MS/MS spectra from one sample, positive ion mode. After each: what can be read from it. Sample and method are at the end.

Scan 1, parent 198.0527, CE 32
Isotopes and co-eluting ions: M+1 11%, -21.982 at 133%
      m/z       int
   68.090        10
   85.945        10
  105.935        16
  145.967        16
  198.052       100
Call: Ion formula C10H9NNaO2+; adduct and structure open. Another ion of the same compound would help confirm this. Eluted at 472 s.

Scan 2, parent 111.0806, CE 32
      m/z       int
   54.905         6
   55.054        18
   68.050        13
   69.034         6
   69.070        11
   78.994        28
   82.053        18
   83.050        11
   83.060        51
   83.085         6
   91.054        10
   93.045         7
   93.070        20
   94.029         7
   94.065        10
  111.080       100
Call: Ion C7H11O+, likely [M+H]+ of C7H10O; structure open. The spectrum may be mixed. Eluted at 469 s.

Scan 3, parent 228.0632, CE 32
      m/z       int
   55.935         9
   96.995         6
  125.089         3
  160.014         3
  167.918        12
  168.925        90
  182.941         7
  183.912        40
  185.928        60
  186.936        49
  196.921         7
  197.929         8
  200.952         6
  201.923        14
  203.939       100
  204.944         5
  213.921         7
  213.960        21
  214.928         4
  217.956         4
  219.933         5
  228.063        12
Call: Reads as inorganic or metal-containing ion. Confidence 0.80. The spectrum may be mixed. Eluted at 474 s.

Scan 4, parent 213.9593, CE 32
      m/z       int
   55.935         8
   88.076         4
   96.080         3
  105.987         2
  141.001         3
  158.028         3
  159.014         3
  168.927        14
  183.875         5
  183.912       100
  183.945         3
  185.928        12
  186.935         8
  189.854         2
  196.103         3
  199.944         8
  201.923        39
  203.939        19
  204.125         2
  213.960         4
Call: Reads as inorganic or metal-containing ion. Confidence 0.80. Eluted at 469 s.

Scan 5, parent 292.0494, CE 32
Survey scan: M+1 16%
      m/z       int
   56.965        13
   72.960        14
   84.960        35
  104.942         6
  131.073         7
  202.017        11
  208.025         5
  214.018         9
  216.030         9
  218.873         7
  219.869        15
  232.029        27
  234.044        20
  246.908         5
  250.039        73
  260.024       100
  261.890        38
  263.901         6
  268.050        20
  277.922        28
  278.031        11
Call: Mass differences fit CH4O to 260.024, C2H2O to 250.039, C2H4O2 to 232.029. Eluted at 474 s.

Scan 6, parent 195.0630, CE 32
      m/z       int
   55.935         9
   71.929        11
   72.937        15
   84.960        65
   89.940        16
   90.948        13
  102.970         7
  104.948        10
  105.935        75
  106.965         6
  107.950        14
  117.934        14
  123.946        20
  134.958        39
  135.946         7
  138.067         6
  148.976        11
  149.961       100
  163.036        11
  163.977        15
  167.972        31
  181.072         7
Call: Reads as inorganic or metal-containing ion. Confidence 0.80. The spectrum may be mixed. Eluted at 468 s.

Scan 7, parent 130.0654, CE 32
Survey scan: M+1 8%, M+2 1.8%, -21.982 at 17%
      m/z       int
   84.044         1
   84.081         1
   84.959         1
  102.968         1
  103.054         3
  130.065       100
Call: Tentative composition C9H8N+. Eluted at 472 s.

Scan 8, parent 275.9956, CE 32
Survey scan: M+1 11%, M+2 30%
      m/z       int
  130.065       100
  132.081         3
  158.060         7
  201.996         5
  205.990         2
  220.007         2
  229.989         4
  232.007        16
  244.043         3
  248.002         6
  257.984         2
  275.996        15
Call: Mass differences fit CO2 to 232.007. Eluted at 473 s.

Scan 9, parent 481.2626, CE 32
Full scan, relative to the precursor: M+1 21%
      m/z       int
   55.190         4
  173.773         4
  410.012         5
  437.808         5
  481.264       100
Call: Ion formula C20H42NaO11+; adduct and structure open. Another ion of the same compound would help confirm this. Eluted at 472 s.

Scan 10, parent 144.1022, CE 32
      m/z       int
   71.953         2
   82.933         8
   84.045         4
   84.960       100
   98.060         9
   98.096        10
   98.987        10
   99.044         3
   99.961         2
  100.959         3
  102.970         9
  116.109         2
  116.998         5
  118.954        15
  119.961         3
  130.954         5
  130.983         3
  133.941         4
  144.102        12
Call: Ion formula C7H14NO2+; adduct and structure open. This scan alone may not settle the call. Some main peaks are unassigned, so the spectrum may be mixed. The spectrum may be mixed. Eluted at 476 s.

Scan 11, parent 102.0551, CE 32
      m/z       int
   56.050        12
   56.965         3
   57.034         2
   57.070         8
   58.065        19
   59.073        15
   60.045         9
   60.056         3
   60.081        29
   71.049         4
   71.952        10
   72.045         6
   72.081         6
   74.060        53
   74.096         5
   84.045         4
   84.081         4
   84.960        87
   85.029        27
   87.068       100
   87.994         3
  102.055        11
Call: Ion C4H8NO2+, likely [M+H]+ of C4H7NO2; structure open. The spectrum may be mixed. Eluted at 471 s.

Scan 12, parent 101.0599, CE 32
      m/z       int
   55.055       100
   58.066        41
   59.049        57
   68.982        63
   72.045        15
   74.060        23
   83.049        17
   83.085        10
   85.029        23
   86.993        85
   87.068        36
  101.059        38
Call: [M+H]+ of C5H8O2; best candidate, uncertain: Acetylacetone, CC(=O)CC(C)=O. The spectrum may be mixed. Eluted at 470 s.

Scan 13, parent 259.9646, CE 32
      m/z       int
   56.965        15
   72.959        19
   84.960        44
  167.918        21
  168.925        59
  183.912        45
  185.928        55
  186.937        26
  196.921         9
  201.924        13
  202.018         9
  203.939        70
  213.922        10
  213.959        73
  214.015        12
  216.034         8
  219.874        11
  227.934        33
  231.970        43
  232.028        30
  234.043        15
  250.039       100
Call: Reads as inorganic or metal-containing ion. Confidence 0.80. The spectrum may be mixed. Eluted at 471 s.

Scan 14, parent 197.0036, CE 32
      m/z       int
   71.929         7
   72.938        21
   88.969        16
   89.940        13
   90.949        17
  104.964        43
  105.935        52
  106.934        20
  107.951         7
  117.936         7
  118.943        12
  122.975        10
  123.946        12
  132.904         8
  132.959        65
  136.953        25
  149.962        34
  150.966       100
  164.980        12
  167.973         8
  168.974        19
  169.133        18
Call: Reads as inorganic or metal-containing ion. Confidence 0.80. The spectrum may be mixed. Eluted at 476 s.

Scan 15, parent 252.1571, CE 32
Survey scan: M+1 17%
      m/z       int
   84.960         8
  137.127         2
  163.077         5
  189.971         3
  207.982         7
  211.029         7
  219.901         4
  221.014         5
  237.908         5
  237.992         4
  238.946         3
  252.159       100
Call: Ion formula C12H23NNaO3+; adduct and structure open. Another ion of the same compound would help confirm this. Eluted at 471 s.

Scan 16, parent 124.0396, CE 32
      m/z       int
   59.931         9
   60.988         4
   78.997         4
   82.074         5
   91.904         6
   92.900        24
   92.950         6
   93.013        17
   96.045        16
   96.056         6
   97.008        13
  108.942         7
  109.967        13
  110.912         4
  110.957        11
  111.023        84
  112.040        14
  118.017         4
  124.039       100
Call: Tentative composition C6H6NO2+. This spectrum alone may not be enough to confirm it. The spectrum may be mixed. Eluted at 469 s.

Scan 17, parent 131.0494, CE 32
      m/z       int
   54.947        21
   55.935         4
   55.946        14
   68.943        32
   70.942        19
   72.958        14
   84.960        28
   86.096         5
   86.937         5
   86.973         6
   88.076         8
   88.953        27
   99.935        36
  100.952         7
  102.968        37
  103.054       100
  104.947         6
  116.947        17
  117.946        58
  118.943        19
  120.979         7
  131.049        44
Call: Tentative composition C9H7O+. This spectrum alone may not be enough to confirm it. The spectrum may be mixed. Eluted at 474 s.

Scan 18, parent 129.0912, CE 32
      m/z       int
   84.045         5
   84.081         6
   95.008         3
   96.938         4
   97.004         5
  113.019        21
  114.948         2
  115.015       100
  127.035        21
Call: Tentative composition C7H13O2+. Some main peaks are unassigned, so the spectrum may be mixed. The spectrum may be mixed. Eluted at 470 s.

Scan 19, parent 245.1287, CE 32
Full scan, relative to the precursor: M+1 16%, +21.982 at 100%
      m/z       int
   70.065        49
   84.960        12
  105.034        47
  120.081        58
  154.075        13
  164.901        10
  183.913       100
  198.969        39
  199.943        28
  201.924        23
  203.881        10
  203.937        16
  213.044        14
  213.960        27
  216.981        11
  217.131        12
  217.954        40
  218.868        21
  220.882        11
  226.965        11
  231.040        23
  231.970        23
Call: Low-mass fragments fit 120.081 C8H10N+, 70.065 C4H8N+. Eluted at 477 s.

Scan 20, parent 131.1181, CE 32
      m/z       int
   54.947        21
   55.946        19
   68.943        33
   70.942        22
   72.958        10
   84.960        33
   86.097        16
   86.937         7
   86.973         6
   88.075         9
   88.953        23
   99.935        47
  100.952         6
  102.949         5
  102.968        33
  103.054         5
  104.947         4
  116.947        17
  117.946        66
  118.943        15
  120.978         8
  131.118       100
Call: Reads as inorganic or metal-containing ion. Confidence 0.80. The spectrum may be mixed. Eluted at 472 s.

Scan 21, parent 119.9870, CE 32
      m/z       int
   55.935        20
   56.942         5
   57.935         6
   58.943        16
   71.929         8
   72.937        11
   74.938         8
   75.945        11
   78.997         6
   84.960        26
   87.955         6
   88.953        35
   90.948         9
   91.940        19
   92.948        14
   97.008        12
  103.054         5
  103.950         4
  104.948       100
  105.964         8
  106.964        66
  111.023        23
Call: Reads as inorganic or metal-containing ion. Confidence 0.80. The spectrum may be mixed. Eluted at 476 s.

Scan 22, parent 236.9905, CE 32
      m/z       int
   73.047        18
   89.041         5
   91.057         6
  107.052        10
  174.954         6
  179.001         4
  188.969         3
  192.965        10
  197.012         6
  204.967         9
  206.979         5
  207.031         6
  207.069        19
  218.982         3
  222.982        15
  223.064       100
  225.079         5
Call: Reads as siloxane background ion. Confidence 0.95. The spectrum may be mixed. Eluted at 477 s.

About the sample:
Organism: Homo sapiens
MS platform: Thermo Q Exactive HF-X Orbitrap
Material: NIST SRM 1950 blood plasma
Run type: standard
Sample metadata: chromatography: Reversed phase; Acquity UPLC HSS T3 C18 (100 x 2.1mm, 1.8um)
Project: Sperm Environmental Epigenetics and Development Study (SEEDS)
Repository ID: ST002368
